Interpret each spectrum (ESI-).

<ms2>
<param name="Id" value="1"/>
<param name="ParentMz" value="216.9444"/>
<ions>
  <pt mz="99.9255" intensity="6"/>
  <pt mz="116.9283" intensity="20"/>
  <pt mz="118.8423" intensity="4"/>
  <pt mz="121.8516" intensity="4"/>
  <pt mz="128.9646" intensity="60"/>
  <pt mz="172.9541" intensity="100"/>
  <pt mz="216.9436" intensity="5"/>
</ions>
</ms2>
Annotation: Reads as inorganic or metal-containing ion.

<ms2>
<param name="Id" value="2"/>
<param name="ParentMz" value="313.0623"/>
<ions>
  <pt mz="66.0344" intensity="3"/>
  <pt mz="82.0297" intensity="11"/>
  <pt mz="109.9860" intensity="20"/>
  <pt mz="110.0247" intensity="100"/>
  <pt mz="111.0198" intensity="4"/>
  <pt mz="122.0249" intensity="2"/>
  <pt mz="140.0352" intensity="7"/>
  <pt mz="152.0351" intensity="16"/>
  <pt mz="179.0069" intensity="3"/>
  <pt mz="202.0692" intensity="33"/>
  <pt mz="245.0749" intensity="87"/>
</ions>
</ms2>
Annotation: No confident match or formula.

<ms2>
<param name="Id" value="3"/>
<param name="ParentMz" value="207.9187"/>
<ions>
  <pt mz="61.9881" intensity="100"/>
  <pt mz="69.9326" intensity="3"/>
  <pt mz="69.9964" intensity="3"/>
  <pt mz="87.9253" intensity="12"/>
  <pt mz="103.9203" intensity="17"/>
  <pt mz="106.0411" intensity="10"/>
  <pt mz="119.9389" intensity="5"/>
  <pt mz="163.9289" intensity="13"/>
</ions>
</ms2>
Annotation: Reads as inorganic or metal-containing ion.

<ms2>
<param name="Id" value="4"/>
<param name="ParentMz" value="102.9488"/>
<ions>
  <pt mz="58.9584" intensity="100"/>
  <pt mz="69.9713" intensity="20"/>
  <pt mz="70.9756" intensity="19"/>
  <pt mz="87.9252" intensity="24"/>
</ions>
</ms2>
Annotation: Reads as inorganic or metal-containing ion.

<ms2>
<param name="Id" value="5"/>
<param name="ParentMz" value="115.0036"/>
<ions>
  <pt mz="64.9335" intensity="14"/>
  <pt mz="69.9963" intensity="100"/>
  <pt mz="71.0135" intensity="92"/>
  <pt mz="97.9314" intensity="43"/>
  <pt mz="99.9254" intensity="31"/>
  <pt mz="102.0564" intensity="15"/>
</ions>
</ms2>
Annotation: Ion formula C4H3O4-; adduct and structure open.

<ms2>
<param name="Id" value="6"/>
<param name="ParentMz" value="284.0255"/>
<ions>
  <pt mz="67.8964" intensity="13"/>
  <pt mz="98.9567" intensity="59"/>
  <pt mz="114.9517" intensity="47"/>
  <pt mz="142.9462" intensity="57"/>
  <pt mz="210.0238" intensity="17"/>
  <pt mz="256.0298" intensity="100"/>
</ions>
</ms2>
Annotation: Precursor loses CO to 256.0298, C2H2O3 to 210.0238.

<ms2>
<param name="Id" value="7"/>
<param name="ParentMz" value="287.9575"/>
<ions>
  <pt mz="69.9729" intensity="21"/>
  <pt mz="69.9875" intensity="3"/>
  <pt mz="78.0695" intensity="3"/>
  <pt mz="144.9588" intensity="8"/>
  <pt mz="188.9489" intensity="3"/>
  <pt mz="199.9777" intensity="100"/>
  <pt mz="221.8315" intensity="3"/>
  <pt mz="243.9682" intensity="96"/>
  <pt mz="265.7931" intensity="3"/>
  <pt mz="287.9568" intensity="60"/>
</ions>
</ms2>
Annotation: Reads as inorganic or metal-containing ion.

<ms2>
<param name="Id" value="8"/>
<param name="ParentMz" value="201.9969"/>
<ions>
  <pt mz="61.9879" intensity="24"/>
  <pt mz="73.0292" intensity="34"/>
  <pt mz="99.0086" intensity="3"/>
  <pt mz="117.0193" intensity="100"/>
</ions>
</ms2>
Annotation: Unassigned.

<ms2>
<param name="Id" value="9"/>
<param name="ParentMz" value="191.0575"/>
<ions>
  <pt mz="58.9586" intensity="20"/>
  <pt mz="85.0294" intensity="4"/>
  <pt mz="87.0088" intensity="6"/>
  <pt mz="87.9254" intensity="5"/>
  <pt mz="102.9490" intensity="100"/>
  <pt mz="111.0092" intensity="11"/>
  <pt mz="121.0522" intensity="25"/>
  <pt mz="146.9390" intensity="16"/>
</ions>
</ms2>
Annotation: Unassigned.

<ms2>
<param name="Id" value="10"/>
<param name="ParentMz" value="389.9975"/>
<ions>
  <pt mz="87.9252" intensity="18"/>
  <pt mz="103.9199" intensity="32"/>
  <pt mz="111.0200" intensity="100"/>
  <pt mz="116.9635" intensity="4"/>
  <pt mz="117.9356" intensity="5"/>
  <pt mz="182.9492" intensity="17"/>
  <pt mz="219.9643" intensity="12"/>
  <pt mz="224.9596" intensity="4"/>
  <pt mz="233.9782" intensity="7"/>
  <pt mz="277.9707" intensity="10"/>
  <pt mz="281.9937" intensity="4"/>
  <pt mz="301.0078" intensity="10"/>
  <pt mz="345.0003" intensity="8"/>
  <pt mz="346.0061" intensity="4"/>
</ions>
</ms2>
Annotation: Reads as inorganic or metal-containing ion.

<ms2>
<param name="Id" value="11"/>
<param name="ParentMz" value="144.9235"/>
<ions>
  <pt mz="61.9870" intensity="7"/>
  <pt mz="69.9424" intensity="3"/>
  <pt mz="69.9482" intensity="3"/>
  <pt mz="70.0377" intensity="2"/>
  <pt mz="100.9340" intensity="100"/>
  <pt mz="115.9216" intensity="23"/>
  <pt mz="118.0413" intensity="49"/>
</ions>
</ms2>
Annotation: Precursor loses CO2 to 100.9340.

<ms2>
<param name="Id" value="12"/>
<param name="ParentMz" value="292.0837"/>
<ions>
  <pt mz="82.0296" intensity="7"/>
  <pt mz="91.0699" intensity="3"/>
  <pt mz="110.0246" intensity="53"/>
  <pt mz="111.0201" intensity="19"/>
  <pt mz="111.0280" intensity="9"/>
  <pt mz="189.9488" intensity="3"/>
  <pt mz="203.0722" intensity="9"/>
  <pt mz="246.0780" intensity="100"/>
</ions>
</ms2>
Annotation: Precursor loses CH2O2 to 246.0780.

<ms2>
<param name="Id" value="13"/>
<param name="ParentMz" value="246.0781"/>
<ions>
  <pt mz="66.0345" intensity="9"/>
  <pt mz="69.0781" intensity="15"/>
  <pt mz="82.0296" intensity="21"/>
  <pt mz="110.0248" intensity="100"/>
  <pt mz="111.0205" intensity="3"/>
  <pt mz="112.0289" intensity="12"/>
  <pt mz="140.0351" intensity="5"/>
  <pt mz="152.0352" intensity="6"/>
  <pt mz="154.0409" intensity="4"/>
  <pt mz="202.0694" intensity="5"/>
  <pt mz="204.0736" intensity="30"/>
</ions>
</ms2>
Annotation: Unknown.

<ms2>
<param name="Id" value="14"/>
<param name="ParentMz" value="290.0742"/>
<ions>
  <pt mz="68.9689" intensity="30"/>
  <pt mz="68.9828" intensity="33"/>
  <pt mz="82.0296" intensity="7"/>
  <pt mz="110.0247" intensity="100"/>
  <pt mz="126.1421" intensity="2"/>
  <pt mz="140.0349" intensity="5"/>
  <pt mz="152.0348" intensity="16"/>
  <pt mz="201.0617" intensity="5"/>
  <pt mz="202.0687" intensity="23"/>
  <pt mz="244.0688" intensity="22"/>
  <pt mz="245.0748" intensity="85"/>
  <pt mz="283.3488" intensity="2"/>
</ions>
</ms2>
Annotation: Precursor loses CH2O2 to 244.0688.

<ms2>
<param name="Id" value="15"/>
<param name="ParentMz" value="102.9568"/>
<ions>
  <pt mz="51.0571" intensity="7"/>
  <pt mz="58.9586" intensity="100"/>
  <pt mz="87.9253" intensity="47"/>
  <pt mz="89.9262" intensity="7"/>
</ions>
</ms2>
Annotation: Reads as inorganic or metal-containing ion.

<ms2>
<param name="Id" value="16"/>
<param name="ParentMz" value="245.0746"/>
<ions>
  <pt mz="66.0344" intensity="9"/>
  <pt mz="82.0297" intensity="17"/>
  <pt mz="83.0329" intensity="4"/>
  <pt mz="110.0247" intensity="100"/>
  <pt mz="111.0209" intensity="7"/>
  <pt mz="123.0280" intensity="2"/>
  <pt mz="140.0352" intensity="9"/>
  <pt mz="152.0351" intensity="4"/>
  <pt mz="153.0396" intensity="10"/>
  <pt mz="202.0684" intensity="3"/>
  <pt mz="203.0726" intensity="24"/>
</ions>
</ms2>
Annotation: Unknown.

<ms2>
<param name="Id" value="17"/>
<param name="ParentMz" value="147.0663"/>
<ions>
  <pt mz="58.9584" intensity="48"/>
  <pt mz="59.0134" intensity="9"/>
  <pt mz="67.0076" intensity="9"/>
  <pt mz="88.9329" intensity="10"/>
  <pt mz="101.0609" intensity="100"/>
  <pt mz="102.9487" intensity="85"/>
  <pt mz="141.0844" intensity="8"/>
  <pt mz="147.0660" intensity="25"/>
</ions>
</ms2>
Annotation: Best ion formula, uncertain: C6H11O4-. This spectrum alone may not be enough to confirm it. Some main peaks are unassigned, so the spectrum may be mixed.

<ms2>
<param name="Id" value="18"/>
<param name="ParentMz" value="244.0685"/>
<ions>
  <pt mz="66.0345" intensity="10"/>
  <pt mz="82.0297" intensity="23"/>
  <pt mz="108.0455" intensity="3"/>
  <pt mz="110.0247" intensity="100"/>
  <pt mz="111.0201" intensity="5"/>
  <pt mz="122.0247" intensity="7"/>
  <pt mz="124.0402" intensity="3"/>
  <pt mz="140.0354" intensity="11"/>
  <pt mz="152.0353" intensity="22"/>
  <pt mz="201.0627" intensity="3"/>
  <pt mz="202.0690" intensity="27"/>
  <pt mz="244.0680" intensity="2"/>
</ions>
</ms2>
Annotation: Not annotated.

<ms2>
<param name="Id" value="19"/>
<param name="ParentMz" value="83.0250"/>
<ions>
  <pt mz="68.0013" intensity="9" label="C2N2O-•"/>
  <pt mz="69.0946" intensity="1"/>
  <pt mz="69.9431" intensity="1"/>
  <pt mz="69.9722" intensity="1"/>
  <pt mz="83.0251" intensity="100" label="C3H3N2O- precursor"/>
</ions>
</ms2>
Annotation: C3H3N2O-; most likely C3H4N2O as [M-H]-. No structure assigned.

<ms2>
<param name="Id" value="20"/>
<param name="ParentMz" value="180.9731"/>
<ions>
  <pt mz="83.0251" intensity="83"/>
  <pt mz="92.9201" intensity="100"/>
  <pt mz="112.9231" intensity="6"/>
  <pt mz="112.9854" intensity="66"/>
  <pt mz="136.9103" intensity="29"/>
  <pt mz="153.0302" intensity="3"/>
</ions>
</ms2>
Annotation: Reads as inorganic or metal-containing ion.

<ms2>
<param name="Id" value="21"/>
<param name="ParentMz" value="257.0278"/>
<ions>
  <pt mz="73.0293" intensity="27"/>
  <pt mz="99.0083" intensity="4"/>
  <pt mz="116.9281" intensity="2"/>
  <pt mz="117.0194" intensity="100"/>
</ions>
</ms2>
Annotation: No confident match or formula.

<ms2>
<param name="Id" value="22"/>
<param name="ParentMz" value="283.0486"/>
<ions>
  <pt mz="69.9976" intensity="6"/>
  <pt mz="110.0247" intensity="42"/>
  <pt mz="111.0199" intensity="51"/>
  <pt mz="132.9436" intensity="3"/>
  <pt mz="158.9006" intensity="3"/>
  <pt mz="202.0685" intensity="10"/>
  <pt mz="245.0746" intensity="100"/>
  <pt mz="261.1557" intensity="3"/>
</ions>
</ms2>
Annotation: Unassigned.

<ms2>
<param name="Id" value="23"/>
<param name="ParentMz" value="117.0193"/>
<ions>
  <pt mz="70.9827" intensity="3"/>
  <pt mz="73.0292" intensity="100" label="C3H5O2-"/>
  <pt mz="74.0326" intensity="3"/>
  <pt mz="99.9255" intensity="40"/>
</ions>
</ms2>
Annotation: [M-H]- of C4H6O4, probably Succinic acid, O=C(O)CCC(=O)O.
Candidates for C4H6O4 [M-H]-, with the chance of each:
- 75% Succinic acid, O=C(O)CCC(=O)O
- 25% something else

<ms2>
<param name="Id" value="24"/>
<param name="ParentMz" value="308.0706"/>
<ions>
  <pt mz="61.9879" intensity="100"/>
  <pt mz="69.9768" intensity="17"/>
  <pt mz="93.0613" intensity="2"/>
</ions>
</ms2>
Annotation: Best ion formula, uncertain: C13H14N3O4S-.

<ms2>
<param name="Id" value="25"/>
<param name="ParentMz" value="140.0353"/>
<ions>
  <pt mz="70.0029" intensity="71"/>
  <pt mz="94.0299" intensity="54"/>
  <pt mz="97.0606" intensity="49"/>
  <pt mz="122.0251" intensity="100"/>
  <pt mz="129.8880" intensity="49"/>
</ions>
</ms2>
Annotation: Ion formula C6H6NO3-; adduct and structure open. Some main peaks are unassigned, so the spectrum may be mixed.

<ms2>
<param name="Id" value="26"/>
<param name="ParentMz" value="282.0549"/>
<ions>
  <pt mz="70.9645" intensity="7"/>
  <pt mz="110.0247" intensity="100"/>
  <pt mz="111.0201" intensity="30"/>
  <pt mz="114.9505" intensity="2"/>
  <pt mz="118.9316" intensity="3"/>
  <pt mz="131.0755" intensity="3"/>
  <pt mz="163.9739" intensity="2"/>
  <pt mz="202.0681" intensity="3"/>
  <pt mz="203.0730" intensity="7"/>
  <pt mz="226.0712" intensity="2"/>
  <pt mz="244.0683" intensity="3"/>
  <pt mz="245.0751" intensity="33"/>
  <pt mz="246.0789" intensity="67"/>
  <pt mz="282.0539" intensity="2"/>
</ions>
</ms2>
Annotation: Precursor loses HCl to 246.0789.

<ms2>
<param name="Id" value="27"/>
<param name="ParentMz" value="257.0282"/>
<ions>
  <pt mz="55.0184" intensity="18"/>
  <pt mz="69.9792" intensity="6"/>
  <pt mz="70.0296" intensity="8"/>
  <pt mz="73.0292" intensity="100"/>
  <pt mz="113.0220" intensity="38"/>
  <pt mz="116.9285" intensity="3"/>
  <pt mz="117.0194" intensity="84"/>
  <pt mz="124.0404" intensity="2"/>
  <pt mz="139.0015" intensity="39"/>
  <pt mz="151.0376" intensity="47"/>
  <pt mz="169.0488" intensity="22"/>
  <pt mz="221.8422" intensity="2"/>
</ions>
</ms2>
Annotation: Unassigned.

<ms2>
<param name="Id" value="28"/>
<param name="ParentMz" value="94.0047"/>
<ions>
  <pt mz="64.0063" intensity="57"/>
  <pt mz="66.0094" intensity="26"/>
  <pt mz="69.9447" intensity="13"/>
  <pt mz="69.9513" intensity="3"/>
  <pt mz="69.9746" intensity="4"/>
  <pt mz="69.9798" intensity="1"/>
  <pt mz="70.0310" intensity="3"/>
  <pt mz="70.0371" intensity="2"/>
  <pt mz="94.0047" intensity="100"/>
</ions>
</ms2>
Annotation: Ion formula C3N3O-; adduct and structure open.

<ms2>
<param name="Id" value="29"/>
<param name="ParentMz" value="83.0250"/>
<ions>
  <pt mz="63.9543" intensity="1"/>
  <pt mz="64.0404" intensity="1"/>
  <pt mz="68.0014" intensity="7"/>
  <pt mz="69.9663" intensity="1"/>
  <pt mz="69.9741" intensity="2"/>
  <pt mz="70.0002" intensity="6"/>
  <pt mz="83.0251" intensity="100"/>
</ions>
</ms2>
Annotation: C3H3N2O-; most likely C3H4N2O as [M-H]-. No structure assigned.
